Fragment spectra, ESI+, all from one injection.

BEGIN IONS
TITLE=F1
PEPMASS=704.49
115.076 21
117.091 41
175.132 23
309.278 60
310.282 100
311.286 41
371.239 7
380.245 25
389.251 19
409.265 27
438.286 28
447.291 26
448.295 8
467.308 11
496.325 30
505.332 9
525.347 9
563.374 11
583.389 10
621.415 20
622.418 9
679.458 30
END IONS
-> Fragments with one fitting formula: 117.091 C6H13O2+, 115.076 C6H11O2+. tR 542 s.

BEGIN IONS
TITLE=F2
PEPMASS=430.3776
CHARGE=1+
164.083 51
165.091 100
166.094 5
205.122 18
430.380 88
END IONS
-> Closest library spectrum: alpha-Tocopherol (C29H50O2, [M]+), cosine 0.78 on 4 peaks; too weak to name it. tR 515 s.

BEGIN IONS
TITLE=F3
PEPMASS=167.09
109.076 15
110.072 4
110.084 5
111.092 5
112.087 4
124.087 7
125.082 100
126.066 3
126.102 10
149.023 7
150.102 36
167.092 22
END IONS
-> Fragments with one fitting formula: 125.082 C5H9N4+. tR 676 s.

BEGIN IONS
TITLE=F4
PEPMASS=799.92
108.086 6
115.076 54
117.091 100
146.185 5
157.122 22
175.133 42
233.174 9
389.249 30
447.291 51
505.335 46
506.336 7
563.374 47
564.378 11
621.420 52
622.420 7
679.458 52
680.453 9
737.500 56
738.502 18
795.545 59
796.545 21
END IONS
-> Fragments with one fitting formula: 157.122 C9H17O2+, 117.091 C6H13O2+, 115.076 C6H11O2+. tR 599 s.

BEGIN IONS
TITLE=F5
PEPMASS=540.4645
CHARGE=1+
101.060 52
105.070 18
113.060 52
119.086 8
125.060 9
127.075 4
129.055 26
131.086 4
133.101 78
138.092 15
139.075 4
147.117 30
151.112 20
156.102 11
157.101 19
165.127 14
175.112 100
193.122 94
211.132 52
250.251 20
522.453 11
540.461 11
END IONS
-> Fragments with one fitting formula: 157.101 C12H13+, 156.102 C8H14NO2+, 151.112 C10H15O+, 147.117 C11H15+, 138.092 C8H12NO+, 133.101 C10H13+, 129.055 C6H9O3+, 125.060 C7H9O2+, 119.086 C9H11+, 113.060 C6H9O2+, 105.070 C8H9+, 101.060 C5H9O2+. tR 502 s.

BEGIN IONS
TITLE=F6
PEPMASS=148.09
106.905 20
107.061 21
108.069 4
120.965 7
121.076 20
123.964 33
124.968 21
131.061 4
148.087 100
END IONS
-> Unknown. tR 627 s.

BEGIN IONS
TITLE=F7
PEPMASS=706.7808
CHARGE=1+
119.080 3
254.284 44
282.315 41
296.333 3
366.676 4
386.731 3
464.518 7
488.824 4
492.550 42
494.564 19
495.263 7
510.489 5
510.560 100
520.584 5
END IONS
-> Unassigned. tR 683 s.

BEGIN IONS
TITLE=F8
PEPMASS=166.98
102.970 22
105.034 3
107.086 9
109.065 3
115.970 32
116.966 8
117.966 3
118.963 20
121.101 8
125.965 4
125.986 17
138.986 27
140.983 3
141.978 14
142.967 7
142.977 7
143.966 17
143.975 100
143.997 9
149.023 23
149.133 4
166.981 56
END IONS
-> Reads as inorganic or metal-containing ion. tR 713 s.

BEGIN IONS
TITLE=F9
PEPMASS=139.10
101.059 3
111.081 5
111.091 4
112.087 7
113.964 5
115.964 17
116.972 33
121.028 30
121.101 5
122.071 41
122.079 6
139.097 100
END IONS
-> Fragments with one fitting formula: 111.081 C7H11O+. tR 644 s.

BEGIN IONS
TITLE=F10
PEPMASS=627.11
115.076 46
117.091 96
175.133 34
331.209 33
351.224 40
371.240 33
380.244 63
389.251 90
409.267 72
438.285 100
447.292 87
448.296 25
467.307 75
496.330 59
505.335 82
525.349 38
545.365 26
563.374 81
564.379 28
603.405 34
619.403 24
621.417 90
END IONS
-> Fragments with one fitting formula: 117.091 C6H13O2+, 115.076 C6H11O2+. tR 506 s.

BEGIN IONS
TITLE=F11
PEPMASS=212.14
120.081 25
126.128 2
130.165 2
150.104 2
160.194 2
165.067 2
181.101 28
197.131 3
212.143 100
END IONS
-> Fragments with one fitting formula: 126.128 C8H16N+, 120.081 C8H10N+. tR 571 s.

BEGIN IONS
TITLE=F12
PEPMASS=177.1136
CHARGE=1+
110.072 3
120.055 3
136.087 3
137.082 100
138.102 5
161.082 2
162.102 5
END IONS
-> Fragments with one fitting formula: 162.102 C9H12N3+, 137.082 C6H9N4+. tR 564 s.

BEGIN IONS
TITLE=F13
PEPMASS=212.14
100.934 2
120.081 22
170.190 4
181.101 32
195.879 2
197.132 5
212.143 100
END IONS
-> Fragments with one fitting formula: 120.081 C8H10N+. tR 642 s.

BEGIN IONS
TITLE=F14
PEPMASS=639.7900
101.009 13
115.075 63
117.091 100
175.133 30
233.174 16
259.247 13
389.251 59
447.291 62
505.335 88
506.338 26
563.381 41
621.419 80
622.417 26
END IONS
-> Fragments with one fitting formula: 117.091 C6H13O2+, 115.075 C6H11O2+. tR 516 s.

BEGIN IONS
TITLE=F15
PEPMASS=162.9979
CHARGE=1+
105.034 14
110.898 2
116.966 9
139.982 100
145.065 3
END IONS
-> Reads as inorganic or metal-containing ion. tR 720 s.

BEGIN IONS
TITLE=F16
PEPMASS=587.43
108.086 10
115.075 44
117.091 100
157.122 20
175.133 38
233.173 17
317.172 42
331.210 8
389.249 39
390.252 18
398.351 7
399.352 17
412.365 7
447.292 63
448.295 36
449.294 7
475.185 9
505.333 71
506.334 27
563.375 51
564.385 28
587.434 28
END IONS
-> Fragments with one fitting formula: 157.122 C9H17O2+, 117.091 C6H13O2+, 115.075 C6H11O2+. tR 490 s.

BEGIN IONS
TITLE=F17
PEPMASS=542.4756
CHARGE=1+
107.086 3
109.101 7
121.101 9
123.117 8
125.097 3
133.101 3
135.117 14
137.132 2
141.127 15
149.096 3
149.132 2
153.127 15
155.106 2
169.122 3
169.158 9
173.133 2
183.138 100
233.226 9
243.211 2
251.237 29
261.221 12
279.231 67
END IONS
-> Fragments with one fitting formula: 169.158 C11H21O+, 153.127 C10H17O+, 141.127 C9H17O+, 135.117 C10H15+, 123.117 C9H15+, 109.101 C8H13+. tR 497 s.

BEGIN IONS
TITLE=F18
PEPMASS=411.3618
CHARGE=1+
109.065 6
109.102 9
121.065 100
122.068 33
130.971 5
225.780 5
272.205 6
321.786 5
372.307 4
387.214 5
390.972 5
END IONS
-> Fragments with one fitting formula: 121.065 C8H9O+, 109.102 C8H13+, 109.065 C7H9O+. tR 507 s.

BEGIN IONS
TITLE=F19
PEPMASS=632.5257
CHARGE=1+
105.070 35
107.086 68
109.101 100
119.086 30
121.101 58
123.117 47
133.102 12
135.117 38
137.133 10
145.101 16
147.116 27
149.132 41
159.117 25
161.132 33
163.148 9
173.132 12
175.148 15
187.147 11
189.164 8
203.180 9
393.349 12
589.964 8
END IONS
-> Fragments with one fitting formula: 173.132 C13H17+, 163.148 C12H19+, 161.132 C12H17+, 159.117 C12H15+, 149.132 C11H17+, 147.116 C11H15+, 145.101 C11H13+, 137.133 C10H17+, 135.117 C10H15+, 133.102 C10H13+, 123.117 C9H15+, 119.086 C9H11+, 109.101 C8H13+, 107.086 C8H11+, 105.070 C8H9+. tR 497 s.

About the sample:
Listed for the study as a whole: Homo sapiens, Felis catus
Acquired on: qExactive
Extract: 70% methanol swab extract
Method: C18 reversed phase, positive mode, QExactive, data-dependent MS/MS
Dataset: Fermentation Festival Samples GNPS
